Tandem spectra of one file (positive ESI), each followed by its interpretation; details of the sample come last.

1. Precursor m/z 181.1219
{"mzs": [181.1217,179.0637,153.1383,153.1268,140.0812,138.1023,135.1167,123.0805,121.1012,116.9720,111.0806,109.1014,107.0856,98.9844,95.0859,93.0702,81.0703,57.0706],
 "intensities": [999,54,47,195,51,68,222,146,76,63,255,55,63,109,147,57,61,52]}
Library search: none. No formula scored well. Small ions: 138.1023 C7H12N3+, 135.1167 C10H15+, 123.0805 C8H11O+, 121.1012 C9H13+, 111.0806 C7H11O+, 109.1014 C8H13+, 107.0856 C8H11+, 95.0859 C7H11+, 93.0702 C7H9+, 81.0703 C6H9+, 57.0706 C4H9+. It comes off at 15.7 min.

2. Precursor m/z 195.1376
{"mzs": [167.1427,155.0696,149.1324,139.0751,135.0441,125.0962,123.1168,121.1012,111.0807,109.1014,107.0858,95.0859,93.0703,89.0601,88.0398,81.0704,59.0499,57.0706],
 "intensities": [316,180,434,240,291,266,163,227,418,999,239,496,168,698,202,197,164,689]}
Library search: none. No formula scored well. Small ions: 149.1324 C11H17+, 125.0962 C8H13O+, 123.1168 C9H15+, 121.1012 C9H13+, 111.0807 C7H11O+, 109.1014 C8H13+, 107.0858 C8H11+, 95.0859 C7H11+, 93.0703 C7H9+, 89.0601 C4H9O2+, 81.0704 C6H9+, 59.0499 C3H7O+, 57.0706 C4H9+. Often a marker: 89.0601 (polyethylene glycol unit); isomers are possible. It comes off at 15.7 min.

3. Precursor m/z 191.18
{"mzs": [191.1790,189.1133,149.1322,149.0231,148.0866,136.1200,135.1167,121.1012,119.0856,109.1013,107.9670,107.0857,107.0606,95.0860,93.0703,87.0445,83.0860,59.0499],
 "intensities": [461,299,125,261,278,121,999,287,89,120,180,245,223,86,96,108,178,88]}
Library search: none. No formula scored well. Small ions: 149.1322 C11H17+, 135.1167 C10H15+, 121.1012 C9H13+, 119.0856 C9H11+, 109.1013 C8H13+, 107.0857 C8H11+, 95.0860 C7H11+, 93.0703 C7H9+, 83.0860 C6H11+. It comes off at 15.7 min.

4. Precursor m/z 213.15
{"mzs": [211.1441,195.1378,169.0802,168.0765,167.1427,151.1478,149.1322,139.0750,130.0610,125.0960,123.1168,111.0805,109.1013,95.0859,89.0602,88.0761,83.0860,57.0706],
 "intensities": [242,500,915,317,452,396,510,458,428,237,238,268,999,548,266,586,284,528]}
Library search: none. No formula scored well. Small ions: 151.1478 C11H19+, 149.1322 C11H17+, 123.1168 C9H15+, 111.0805 C7H11O+, 109.1013 C8H13+, 95.0859 C7H11+, 89.0602 C4H9O2+, 83.0860 C6H11+, 57.0706 C4H9+. Often a marker: 89.0602 (polyethylene glycol unit); isomers are possible. It comes off at 15.7 min.

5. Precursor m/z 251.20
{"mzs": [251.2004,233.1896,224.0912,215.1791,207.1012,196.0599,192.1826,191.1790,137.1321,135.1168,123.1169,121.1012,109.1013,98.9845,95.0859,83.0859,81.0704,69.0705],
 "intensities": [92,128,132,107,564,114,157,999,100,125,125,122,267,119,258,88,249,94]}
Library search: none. No formula scored well. Small ions: 137.1321 C10H17+, 135.1168 C10H15+, 123.1169 C9H15+, 121.1012 C9H13+, 109.1013 C8H13+, 95.0859 C7H11+, 83.0859 C6H11+, 81.0704 C6H9+, 69.0705 C5H9+. It comes off at 15.7 min.

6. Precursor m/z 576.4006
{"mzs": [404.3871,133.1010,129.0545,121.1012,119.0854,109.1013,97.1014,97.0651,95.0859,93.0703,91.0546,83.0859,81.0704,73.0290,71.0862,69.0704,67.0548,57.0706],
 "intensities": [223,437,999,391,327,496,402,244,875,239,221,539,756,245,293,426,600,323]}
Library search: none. No formula scored well. Small ions: 133.1010 C10H13+, 121.1012 C9H13+, 119.0854 C9H11+, 109.1013 C8H13+, 97.1014 C7H13+, 97.0651 C6H9O+, 95.0859 C7H11+, 93.0703 C7H9+, 91.0546 C7H7+, 83.0859 C6H11+, 81.0704 C6H9+, 73.0290 C3H5O2+, 71.0862 C5H11+, 69.0704 C5H9+, 67.0548 C5H7+, 57.0706 C4H9+. Often a marker: 91.0546 (benzyl or tropylium); isomers are possible. It comes off at 15.7 min.

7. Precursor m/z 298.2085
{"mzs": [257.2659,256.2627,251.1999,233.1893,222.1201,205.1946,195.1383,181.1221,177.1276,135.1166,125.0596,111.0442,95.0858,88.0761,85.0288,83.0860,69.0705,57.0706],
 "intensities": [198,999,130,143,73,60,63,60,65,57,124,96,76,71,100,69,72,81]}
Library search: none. No formula scored well. Small ions: 95.0858 C7H11+, 88.0761 C4H10NO+, 85.0288 C4H5O2+, 83.0860 C6H11+, 69.0705 C5H9+, 57.0706 C4H9+. It comes off at 15.8 min.

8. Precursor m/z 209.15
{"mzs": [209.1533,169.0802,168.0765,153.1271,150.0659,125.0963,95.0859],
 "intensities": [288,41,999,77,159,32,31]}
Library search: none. No formula scored well. It comes off at 15.8 min.

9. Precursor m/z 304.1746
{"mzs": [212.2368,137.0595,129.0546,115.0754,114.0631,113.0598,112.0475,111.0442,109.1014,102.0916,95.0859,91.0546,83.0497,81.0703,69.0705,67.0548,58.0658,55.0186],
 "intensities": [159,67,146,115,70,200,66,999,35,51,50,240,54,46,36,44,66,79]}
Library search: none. No formula scored well. Small ions: 115.0754 C6H11O2+, 113.0598 C6H9O2+, 111.0442 C6H7O2+, 102.0916 C5H12NO+, 91.0546 C7H7+, 83.0497 C5H7O+, 58.0658 C3H8N+, 55.0186 C3H3O+. Often a marker: 91.0546 (benzyl or tropylium); isomers are possible. It comes off at 15.8 min.

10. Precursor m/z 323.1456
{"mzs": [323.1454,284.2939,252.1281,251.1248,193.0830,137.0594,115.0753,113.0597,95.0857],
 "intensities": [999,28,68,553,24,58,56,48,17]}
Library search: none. No formula scored well. It comes off at 15.8 min.

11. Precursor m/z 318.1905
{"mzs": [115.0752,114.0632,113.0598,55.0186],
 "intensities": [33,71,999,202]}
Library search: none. No formula scored well. Small ions: 113.0598 C6H9O2+, 55.0186 C3H3O+. It comes off at 15.8 min.

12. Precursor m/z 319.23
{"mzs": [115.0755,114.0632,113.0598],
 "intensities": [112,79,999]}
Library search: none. No formula scored well. Small ions: 115.0755 C6H11O2+, 113.0598 C6H9O2+. It comes off at 15.8 min.

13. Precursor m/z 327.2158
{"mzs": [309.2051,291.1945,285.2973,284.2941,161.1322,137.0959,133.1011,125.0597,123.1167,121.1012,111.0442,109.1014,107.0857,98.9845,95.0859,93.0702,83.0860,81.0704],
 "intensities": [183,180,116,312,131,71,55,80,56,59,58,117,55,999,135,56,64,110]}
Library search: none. No formula scored well. Small ions: 161.1322 C12H17+, 133.1011 C10H13+, 125.0597 C7H9O2+, 123.1167 C9H15+, 121.1012 C9H13+, 111.0442 C6H7O2+, 109.1014 C8H13+, 107.0857 C8H11+, 95.0859 C7H11+, 93.0702 C7H9+, 83.0860 C6H11+, 81.0704 C6H9+. It comes off at 15.8 min.

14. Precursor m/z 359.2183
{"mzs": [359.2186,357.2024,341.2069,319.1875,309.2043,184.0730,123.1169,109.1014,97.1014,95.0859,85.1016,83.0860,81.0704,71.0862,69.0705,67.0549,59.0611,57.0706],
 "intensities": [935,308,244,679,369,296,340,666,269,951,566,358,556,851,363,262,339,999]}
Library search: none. No formula scored well. Small ions: 123.1169 C9H15+, 109.1014 C8H13+, 97.1014 C7H13+, 95.0859 C7H11+, 85.1016 C6H13+, 83.0860 C6H11+, 81.0704 C6H9+, 71.0862 C5H11+, 69.0705 C5H9+, 67.0549 C5H7+, 59.0611 C2H7N2+, 57.0706 C4H9+. It comes off at 15.8 min.

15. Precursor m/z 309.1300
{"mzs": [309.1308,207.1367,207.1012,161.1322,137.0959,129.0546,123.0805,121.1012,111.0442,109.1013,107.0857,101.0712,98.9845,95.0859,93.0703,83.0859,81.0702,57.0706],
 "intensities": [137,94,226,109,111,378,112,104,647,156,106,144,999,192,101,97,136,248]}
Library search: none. No formula scored well. Small ions: 121.1012 C9H13+, 111.0442 C6H7O2+, 109.1013 C8H13+, 107.0857 C8H11+, 101.0712 C4H9N2O+, 95.0859 C7H11+, 93.0703 C7H9+, 83.0859 C6H11+, 81.0702 C6H9+, 57.0706 C4H9+. It comes off at 15.8 min.

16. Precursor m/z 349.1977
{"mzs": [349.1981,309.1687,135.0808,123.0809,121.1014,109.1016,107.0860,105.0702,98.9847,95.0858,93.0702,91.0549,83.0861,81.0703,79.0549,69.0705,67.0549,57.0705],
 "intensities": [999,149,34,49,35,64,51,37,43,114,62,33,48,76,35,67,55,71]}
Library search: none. No formula scored well. Small ions: 135.0808 C9H11O+, 123.0809 C8H11O+, 121.1014 C9H13+, 109.1016 C8H13+, 107.0860 C8H11+, 105.0702 C8H9+, 95.0858 C7H11+, 93.0702 C7H9+, 91.0549 C7H7+, 83.0861 C6H11+, 81.0703 C6H9+, 79.0549 C6H7+, 69.0705 C5H9+, 67.0549 C5H7+, 57.0705 C4H9+. Often a marker: 91.0549 (benzyl or tropylium); isomers are possible. It comes off at 15.9 min.

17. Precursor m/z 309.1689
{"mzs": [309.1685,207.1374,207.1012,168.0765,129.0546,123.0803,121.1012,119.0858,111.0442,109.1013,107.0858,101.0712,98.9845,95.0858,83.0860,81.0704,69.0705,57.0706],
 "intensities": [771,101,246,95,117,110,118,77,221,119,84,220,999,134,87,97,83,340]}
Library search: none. No formula scored well. Small ions: 121.1012 C9H13+, 119.0858 C9H11+, 111.0442 C6H7O2+, 109.1013 C8H13+, 107.0858 C8H11+, 101.0712 C4H9N2O+, 95.0858 C7H11+, 83.0860 C6H11+, 81.0704 C6H9+, 69.0705 C5H9+, 57.0706 C4H9+. It comes off at 15.9 min.

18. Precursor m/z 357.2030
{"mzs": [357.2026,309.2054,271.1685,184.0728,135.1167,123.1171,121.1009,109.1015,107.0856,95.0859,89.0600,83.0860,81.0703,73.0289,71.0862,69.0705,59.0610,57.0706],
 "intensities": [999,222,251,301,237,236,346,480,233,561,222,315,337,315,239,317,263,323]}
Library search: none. No formula scored well. Small ions: 135.1167 C10H15+, 123.1171 C9H15+, 121.1009 C9H13+, 109.1015 C8H13+, 107.0856 C8H11+, 95.0859 C7H11+, 89.0600 C4H9O2+, 83.0860 C6H11+, 81.0703 C6H9+, 73.0289 C3H5O2+, 71.0862 C5H11+, 69.0705 C5H9+, 59.0610 C2H7N2+, 57.0706 C4H9+. Often a marker: 89.0600 (polyethylene glycol unit); isomers are possible. It comes off at 15.9 min.

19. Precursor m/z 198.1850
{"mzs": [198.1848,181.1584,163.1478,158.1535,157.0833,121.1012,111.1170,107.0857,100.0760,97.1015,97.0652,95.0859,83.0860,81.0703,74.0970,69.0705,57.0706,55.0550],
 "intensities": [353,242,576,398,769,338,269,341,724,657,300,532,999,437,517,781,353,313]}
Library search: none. No formula scored well. Small ions: 111.1170 C8H15+, 100.0760 C5H10NO+, 97.1015 C7H13+, 97.0652 C6H9O+, 95.0859 C7H11+, 83.0860 C6H11+, 81.0703 C6H9+, 74.0970 C4H12N+, 69.0705 C5H9+, 57.0706 C4H9+, 55.0550 C4H7+. It comes off at 15.9 min.

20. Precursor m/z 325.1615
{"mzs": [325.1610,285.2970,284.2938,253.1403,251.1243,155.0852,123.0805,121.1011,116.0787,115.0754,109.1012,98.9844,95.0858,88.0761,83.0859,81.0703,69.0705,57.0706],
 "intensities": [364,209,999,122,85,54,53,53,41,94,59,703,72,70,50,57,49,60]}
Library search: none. No formula scored well. Small ions: 121.1011 C9H13+, 115.0754 C6H11O2+, 109.1012 C8H13+, 95.0858 C7H11+, 88.0761 C4H10NO+, 81.0703 C6H9+, 57.0706 C4H9+. It comes off at 15.9 min.

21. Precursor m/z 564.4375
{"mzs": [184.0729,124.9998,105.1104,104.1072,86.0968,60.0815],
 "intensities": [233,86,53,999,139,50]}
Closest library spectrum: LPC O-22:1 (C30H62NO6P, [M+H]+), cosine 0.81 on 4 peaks; too weak to name it. No formula scored well. Small ions: 104.1072 C5H14NO+, 86.0968 C5H12N+, 60.0815 C3H10N+. Often a marker: 104.1072 (choline); isomers are possible. It comes off at 15.9 min.

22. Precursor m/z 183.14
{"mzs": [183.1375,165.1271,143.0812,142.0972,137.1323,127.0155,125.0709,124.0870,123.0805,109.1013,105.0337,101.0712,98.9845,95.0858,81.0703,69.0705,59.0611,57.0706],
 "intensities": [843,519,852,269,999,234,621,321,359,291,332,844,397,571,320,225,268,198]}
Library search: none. No formula scored well. Small ions: 123.0805 C8H11O+, 109.1013 C8H13+, 95.0858 C7H11+, 81.0703 C6H9+, 69.0705 C5H9+, 57.0706 C4H9+. It comes off at 16.0 min.

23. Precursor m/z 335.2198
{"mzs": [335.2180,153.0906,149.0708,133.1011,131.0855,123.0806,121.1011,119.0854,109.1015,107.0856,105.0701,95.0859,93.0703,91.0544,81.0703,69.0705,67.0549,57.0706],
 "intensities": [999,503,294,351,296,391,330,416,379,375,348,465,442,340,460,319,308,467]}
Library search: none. No formula scored well. Small ions: 133.1011 C10H13+, 131.0855 C10H11+, 123.0806 C8H11O+, 121.1011 C9H13+, 119.0854 C9H11+, 109.1015 C8H13+, 107.0856 C8H11+, 105.0701 C8H9+, 95.0859 C7H11+, 93.0703 C7H9+, 91.0544 C7H7+, 81.0703 C6H9+, 69.0705 C5H9+, 67.0549 C5H7+, 57.0706 C4H9+. Often a marker: 91.0544 (benzyl or tropylium); isomers are possible. It comes off at 16.0 min.

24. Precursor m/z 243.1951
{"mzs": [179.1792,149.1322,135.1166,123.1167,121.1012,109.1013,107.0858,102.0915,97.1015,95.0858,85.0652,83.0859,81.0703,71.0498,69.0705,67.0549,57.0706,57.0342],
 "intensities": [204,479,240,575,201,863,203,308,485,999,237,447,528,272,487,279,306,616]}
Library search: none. No formula scored well. Small ions: 123.1167 C9H15+, 109.1013 C8H13+, 97.1015 C7H13+, 95.0858 C7H11+, 85.0652 C5H9O+, 83.0859 C6H11+, 81.0703 C6H9+, 71.0498 C4H7O+, 69.0705 C5H9+, 67.0549 C5H7+, 57.0706 C4H9+, 57.0342 C3H5O+. It comes off at 16.0 min.

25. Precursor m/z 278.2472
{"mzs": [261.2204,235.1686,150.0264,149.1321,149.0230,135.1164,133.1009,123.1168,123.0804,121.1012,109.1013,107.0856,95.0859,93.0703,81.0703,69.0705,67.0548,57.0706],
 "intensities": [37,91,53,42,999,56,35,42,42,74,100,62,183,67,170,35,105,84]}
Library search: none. No formula scored well. Small ions: 121.1012 C9H13+, 109.1013 C8H13+, 107.0856 C8H11+, 95.0859 C7H11+, 93.0703 C7H9+, 81.0703 C6H9+, 67.0548 C5H7+, 57.0706 C4H9+. It comes off at 16.0 min.

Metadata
Organism or sample type: Nostoc punctiforme
Acquired on: Q Exactive
Preparation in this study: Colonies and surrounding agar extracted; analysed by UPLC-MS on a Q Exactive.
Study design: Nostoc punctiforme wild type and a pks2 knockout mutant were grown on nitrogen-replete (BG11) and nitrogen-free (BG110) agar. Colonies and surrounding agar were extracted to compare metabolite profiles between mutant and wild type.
Medium: BG110 agar (no nitrogen)
Extract: colony and surrounding agar
Strain: ATCC 29133 (PCC 73102)
Genotype: wild type
Title: Nostoc punctiforme ATCC 29133
